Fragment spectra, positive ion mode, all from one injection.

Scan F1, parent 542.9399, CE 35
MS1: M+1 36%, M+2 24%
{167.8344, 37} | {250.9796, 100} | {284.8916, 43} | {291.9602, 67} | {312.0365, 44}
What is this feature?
Reads as inorganic or metal-containing ion. Observed at 19.0 min.

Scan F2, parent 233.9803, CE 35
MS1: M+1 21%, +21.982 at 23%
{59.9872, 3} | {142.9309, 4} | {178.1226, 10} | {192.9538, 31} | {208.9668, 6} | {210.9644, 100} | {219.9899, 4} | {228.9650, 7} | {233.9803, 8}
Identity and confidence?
Reads as inorganic or metal-containing ion. Observed at 19.3 min.

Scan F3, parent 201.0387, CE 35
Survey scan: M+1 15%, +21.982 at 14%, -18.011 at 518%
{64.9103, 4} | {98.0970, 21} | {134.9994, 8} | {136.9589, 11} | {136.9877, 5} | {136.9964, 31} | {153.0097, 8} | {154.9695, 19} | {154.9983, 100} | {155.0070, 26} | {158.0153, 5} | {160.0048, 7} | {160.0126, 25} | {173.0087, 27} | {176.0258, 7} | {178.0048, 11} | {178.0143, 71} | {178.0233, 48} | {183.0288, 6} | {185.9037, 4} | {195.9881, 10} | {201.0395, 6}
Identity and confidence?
Neutral losses: C2H4 to 173.0087, C2H6O to 154.9983. Low-mass fragments fit 173.0087 C6H5O6+. Observed at 19.2 min.

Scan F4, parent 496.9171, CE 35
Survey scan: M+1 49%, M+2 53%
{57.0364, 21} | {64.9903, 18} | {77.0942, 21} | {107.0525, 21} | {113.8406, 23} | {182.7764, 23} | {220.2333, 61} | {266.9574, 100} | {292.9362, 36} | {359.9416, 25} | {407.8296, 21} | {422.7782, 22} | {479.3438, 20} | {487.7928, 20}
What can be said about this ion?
Reads as inorganic or metal-containing ion. A better scan would help confirm this. Observed at 19.0 min.

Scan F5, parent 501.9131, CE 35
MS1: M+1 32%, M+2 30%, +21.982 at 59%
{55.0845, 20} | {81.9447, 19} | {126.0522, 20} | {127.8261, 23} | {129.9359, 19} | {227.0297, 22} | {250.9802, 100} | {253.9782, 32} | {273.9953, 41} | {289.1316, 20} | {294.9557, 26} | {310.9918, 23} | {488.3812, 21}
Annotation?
Reads as inorganic or metal-containing ion. A better scan would help confirm this. Observed at 19.3 min.

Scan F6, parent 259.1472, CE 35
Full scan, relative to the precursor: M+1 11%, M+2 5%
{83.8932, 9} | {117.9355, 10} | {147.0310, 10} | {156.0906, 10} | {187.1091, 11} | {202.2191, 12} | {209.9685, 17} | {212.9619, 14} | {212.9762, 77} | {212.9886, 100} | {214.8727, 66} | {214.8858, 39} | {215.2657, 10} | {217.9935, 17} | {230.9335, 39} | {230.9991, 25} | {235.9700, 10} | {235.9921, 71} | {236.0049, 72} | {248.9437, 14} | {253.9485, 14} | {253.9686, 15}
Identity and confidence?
Reads as inorganic or metal-containing ion. A better scan would help confirm this. Observed at 19.3 min.

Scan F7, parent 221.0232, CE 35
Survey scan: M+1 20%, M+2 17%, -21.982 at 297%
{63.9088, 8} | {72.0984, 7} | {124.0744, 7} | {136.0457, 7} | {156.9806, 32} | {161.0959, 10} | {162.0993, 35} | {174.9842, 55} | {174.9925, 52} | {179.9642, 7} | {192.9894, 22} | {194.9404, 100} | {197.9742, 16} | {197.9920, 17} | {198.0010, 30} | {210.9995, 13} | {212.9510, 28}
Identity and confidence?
Reads as inorganic or metal-containing ion. Observed at 19.1 min.

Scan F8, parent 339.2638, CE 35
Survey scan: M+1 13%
{57.0706, 14} C4H9+ | {69.0706, 16} C5H9+ | {71.0862, 10} C5H11+ | {83.0860, 13} C6H11+ | {97.1017, 9} C7H13+ | {121.1015, 9} C9H13+ | {161.0962, 28} C11H13O+ | {203.1070, 12} | {216.0045, 29} | {216.0179, 21} | {220.1335, 30} | {233.1897, 9} C16H25O+ | {234.1854, 44} C15H24NO+ | {248.9477, 9} | {266.9569, 40} | {276.1956, 100} C17H26NO2+ | {282.9353, 14} | {289.9396, 8} | {304.3097, 11} | {312.9059, 11} | {312.9416, 8} | {322.3188, 14}
Which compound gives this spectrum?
Tentative composition C19H35N2O3+. Observed at 19.3 min.

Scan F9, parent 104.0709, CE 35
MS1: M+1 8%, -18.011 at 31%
{58.0659, 95} C3H8N+ | {62.9298, 31} | {72.0451, 37} C3H6NO+ | {86.0605, 61} C4H8NO+ | {104.0709, 100} precursor
Annotation?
Ion C4H10NO2+, likely [M+H]+ of C4H9NO2; structure open. Observed at 19.1 min.
Possible structures (probability): 1-amino-4-hydroxybutan-2-one, NCC(=O)CCO as [M+H]+: 0.26; Crotonic acid, CC=CC(=O)O as [M+NH4]+: 0.06; none of these: 0.68

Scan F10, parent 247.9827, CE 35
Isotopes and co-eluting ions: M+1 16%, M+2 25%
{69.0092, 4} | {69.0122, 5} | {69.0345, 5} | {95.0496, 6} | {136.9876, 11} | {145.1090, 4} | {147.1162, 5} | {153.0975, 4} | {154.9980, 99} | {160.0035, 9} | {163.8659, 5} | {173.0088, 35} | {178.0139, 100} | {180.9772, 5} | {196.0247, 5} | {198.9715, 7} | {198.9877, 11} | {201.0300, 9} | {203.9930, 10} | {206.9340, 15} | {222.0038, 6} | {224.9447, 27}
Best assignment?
Low-mass fragments fit 173.0088 C6H5O6+. Observed at 19.3 min.

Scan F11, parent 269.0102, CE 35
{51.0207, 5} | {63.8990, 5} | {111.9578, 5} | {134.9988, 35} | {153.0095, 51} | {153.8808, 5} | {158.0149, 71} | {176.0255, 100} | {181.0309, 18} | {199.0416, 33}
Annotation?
Reads as metal adduct ion. Observed at 19.3 min.

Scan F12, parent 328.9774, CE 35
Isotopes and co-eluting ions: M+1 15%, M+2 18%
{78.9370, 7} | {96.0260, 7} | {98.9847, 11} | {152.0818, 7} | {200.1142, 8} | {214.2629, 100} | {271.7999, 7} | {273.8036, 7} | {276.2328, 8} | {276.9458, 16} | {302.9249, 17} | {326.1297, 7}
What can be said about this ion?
Reads as inorganic or metal-containing ion. A better scan would help confirm this. Observed at 19.1 min.

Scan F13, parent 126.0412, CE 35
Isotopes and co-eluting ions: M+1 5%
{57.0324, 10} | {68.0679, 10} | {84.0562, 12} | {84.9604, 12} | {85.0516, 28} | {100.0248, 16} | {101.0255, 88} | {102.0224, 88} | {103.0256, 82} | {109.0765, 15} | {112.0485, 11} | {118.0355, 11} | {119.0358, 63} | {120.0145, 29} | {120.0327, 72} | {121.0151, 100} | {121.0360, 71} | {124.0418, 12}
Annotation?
No confident match or formula. Observed at 19.1 min.

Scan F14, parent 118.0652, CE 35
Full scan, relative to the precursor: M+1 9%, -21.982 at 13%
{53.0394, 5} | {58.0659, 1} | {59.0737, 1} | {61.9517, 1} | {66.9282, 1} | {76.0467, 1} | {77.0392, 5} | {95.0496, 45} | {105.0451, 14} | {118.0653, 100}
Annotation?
Tentative composition C8H8N+. Observed at 19.4 min.

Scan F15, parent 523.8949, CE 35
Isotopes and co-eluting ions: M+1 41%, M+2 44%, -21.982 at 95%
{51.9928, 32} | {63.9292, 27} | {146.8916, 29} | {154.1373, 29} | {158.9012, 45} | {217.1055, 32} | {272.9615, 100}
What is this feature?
Reads as inorganic or metal-containing ion. Observed at 19.2 min.

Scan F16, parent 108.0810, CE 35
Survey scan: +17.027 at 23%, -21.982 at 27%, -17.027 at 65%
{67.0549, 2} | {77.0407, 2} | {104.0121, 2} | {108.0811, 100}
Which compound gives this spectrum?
Tentative composition C7H10N+. Observed at 19.4 min.

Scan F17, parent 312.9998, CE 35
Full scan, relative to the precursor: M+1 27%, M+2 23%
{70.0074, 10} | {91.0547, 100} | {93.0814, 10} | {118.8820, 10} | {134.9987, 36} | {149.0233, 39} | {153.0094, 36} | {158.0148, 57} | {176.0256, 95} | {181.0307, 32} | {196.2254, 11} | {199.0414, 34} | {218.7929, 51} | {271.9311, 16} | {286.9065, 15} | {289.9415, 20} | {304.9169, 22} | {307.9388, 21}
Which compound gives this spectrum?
Low-mass fragments fit 149.0233 C8H5O3+, 91.0547 C7H7+. Observed at 19.2 min.

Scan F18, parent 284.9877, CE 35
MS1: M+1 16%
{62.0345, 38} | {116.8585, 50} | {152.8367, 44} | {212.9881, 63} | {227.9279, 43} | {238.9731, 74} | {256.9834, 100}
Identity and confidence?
Reads as inorganic or metal-containing ion. Observed at 19.3 min.

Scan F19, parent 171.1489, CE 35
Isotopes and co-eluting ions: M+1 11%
{55.0549, 3} | {60.9695, 2} | {72.0450, 39} C3H6NO+ | {80.9421, 1} | {83.0861, 12} C6H11+ | {86.0604, 2} | {89.0714, 56} C3H9N2O+ | {90.9960, 2} | {108.0811, 2} | {125.1074, 99} C7H13N2+ | {126.0912, 2} | {130.9329, 4} | {148.9433, 7} | {154.0862, 4} | {171.1490, 100} precursor
Which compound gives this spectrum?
Ion C9H19N2O+, likely [M+H]+ of C9H18N2O; structure open. A better scan would help confirm this. Observed at 19.0 min.
Possible structures for C9H18N2O [M+H]+ (probability): 3-Cyclohexyl-1,1-dimethylurea, CN(C)C(=O)NC1CCCCC1: 0.14; none of these: 0.86

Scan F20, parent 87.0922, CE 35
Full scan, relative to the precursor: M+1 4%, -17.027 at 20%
{53.0394, 4} | {58.0659, 3} | {70.0658, 100} C4H8N+ | {87.0922, 21} precursor
What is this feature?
Ion C4H11N2+, likely [M+H]+ of C4H10N2; structure open. Observed at 19.1 min.
Possible structures for C4H10N2 [M+H]+ (probability): 2-methylprop-1-ene-1,1-diamine, CC(C)=C(N)N: 0.11; 1-imino-2-methylpropan-2-amine, CC(C)(N)C=N: 0.04; but-3-ene-1,1-diamine, C=CCC(N)N: 0.04; 2-(methylideneamino)propan-2-amine, C=NC(C)(C)N: 0.04; pyrrolidin-3-amine, NC1CCNC1: 0.03; none of these: 0.74

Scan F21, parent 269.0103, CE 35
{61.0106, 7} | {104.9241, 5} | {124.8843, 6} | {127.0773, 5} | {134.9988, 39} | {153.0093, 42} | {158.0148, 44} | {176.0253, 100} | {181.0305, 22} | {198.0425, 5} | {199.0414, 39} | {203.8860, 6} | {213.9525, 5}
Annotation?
Reads as metal adduct ion. Observed at 18.9 min.

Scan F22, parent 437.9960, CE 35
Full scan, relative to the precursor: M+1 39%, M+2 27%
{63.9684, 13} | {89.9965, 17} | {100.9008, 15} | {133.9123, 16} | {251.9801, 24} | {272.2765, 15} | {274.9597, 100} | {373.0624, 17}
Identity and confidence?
Reads as inorganic or metal-containing ion. Observed at 19.0 min.

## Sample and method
Mass spectrometer: Q Exactive
Time: 0 hours
Material: marine particulate matter on filter
Method: HILIC positive mode DDA
Treatment: 13C7,15N-labelled homarine
Dose: 90 nM
Setting: Puget Sound seawater, 8 m depth, summer
Latitude and longitude as deposited: 48.15 N, 123.01 W
Data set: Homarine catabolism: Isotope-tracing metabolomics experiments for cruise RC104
